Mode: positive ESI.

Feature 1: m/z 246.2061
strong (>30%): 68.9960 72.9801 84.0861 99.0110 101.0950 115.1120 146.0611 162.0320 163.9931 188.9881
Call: No annotation. It comes off at 443 s.

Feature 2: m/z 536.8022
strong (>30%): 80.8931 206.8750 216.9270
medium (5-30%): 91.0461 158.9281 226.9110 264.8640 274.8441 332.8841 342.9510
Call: Reads as inorganic or metal-containing ion. It comes off at 444 s.

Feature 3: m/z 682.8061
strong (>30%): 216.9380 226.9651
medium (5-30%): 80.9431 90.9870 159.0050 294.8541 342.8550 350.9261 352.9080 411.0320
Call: Reads as inorganic or metal-containing ion. It comes off at 444 s.

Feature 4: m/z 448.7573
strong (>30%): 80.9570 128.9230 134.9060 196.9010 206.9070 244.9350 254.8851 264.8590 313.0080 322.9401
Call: Reads as inorganic or metal-containing ion. It comes off at 446 s.

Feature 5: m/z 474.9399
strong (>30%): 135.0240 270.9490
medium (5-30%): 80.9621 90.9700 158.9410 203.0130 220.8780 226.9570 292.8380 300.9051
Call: Reads as inorganic or metal-containing ion. It comes off at 447 s.

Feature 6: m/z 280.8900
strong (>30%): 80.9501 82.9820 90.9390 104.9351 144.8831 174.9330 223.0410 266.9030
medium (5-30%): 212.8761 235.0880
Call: Reads as inorganic or metal-containing ion. It comes off at 448 s.

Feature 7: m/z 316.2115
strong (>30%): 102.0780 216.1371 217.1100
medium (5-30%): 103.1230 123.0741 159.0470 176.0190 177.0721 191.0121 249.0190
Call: Best ion formula, uncertain: C16H30NO5+. This scan alone may not settle the call. Much of the strong signal is not assigned to this ion. It comes off at 448 s.

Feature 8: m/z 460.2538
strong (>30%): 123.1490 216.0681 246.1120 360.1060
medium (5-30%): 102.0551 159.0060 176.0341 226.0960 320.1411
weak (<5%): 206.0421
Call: Best ion formula, uncertain: C22H38NO9+. This scan alone may not settle the call. Much of the strong signal is not assigned to this ion. It comes off at 448 s.

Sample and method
Source: Homo sapiens
Instrument: Orbitrap Eclipse
Sample: material: plasma (NIST SRM 1950 reference material); method: MS/MS in quadrupole linear ion trap
Study: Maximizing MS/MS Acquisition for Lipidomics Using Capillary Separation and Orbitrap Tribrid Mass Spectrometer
Keywords: lipidomics, nanoLC, tribrid instrument
